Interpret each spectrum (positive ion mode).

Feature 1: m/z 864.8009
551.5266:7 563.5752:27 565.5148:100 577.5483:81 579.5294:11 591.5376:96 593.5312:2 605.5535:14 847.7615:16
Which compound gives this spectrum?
Peaks explained: 605.5535 C39H73O4+, 591.5376 C38H71O4+, 563.5752 C38H75O2+. Composition C54H106NO6+; not identified further. Eluted at 1711 s.

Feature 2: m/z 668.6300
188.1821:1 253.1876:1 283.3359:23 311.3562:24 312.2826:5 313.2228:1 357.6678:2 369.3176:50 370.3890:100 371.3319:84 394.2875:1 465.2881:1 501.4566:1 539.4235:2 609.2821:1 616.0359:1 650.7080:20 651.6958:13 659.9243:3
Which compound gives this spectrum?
Ion formula probably C45H82NO2+. A better scan would help confirm this. Confidence 0.52. Eluted at 1712 s.

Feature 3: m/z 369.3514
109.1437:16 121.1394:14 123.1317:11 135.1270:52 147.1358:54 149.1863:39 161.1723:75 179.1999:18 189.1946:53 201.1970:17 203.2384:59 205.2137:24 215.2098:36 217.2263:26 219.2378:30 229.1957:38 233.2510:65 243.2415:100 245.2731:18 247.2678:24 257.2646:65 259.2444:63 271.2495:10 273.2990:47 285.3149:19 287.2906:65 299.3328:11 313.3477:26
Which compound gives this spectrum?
Ion formula probably C27H45+. A better scan would help confirm this. Much of the strong signal is not assigned to this ion. Eluted at 1722 s.

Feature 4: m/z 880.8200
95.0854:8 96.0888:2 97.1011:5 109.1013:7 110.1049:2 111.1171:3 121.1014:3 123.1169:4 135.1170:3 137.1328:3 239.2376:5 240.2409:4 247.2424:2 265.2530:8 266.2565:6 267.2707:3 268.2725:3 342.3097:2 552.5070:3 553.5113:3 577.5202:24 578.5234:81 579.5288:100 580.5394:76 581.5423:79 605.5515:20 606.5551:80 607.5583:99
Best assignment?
Composition C55H108NO6+; not identified further. What was isolated is the M+2 isotope of that ion. Eluted at 1724 s.

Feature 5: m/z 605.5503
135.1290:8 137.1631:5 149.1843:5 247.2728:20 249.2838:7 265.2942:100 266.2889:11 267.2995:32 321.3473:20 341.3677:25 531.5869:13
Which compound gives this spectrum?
Ion formula probably C39H73O4+. A better scan would help confirm this. Eluted at 1726 s.

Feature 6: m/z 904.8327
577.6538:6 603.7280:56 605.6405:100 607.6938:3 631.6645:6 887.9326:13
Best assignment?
Ion formula probably C57H110NO6+. A better scan would help confirm this. Eluted at 1728 s.

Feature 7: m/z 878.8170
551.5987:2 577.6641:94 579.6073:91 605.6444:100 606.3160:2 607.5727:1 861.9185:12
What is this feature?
Ion formula probably C55H108NO6+. A better scan would help confirm this. Confidence 0.81. Eluted at 1731 s.

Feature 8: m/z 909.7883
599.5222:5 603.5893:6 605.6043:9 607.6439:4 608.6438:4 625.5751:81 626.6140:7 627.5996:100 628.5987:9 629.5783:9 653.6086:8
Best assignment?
Composition C57H106NaO6+; not identified further. A better scan would help confirm this. Eluted at 1731 s.

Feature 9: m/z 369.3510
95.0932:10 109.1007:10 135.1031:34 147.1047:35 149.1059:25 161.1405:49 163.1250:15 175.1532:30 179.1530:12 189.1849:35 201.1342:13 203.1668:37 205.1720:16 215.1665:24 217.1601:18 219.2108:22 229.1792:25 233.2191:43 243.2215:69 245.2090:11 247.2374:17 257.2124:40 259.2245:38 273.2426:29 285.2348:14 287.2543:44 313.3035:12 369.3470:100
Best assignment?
Small ions: 161.1405 C6H17N4O+, 109.1007 C8H13+. Eluted at 1731 s.

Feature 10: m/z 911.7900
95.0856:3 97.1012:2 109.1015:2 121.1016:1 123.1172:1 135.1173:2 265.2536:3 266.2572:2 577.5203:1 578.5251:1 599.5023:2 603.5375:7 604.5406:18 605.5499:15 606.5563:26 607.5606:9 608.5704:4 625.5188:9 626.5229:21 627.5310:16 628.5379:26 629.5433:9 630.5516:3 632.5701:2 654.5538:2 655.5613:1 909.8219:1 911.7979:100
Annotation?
Ion formula probably C57H106NaO6+. Eluted at 1731 s.

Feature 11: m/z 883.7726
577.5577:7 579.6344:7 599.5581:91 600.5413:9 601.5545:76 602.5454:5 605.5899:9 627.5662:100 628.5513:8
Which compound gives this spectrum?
Ion C55H104NaO6+, likely [M+Na]+ of C55H104O6; structure open. Class: Glycerolipids. A better scan would help confirm this. Confidence 0.92. Eluted at 1734 s.

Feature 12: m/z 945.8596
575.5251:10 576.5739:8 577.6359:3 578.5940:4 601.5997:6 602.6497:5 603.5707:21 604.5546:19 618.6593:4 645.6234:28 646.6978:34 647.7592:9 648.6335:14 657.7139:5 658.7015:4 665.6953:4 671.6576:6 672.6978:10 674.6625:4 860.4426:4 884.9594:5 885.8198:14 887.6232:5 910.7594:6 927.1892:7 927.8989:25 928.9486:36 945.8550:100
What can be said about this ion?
Ion formula probably C59H113N2O6+. Another ion of the same compound would help confirm this. Eluted at 1736 s.

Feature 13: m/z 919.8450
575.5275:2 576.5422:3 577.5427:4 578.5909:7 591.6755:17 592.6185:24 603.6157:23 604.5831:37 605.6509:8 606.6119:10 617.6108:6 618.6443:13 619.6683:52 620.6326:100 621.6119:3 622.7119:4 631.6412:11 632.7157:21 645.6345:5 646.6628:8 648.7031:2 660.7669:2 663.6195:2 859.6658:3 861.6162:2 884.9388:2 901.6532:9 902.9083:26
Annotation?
Ion formula probably C57H111N2O6+. Another ion of the same compound would help confirm this. Eluted at 1736 s.

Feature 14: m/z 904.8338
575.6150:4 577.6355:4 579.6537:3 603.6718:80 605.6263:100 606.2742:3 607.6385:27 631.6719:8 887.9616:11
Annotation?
Fragments: 607.6385 C41H83O2+, 605.6263 C41H81O2+, 575.6150 C40H79O+. Ion formula probably C57H110NO6+. Confidence 0.70. Eluted at 1738 s.

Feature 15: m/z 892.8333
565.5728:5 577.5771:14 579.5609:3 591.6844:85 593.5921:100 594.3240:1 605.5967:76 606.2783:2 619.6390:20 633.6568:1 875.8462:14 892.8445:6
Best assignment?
Ion formula probably C56H110NO6+. Eluted at 1739 s.

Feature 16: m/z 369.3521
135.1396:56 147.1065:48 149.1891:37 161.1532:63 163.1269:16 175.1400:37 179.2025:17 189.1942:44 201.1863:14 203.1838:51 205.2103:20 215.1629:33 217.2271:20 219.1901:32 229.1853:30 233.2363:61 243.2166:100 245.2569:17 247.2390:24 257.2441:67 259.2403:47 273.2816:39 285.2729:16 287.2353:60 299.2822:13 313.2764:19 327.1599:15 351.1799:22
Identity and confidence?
Ion formula probably C27H45+. A better scan would help confirm this. Much of the strong signal is not assigned to this ion. Eluted at 1742 s.

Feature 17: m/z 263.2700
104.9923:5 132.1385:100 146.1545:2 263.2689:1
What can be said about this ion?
Ion formula probably C14H35N2O2+. Confidence 0.74. Eluted at 1745 s.

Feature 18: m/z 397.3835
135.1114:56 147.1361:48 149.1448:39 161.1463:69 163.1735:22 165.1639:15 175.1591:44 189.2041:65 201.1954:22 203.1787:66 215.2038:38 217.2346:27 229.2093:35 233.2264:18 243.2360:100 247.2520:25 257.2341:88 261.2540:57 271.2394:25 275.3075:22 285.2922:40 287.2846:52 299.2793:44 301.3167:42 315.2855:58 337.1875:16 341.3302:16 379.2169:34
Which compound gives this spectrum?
Ion formula probably C29H49+. A better scan would help confirm this. Much of the strong signal is not assigned to this ion. Eluted at 1746 s.

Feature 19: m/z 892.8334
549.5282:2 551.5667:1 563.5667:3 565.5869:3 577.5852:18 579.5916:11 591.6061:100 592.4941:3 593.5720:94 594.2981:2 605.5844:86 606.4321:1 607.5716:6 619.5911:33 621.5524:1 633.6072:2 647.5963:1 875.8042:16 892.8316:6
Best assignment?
Assigned ions: 875.8042 C56H107O6+, 605.5844 C40H77O3+, 591.6061 C40H79O2+. Ion formula probably C56H110NO6+. Confidence 0.64. Eluted at 1750 s.

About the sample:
Instrument: LTQ Velos ETD
Preparation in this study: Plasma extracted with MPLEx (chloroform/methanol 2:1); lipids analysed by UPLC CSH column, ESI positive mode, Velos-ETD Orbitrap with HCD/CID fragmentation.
Method: LC-MS/MS lipidomics, positive mode
Run type: pooled QC
Project: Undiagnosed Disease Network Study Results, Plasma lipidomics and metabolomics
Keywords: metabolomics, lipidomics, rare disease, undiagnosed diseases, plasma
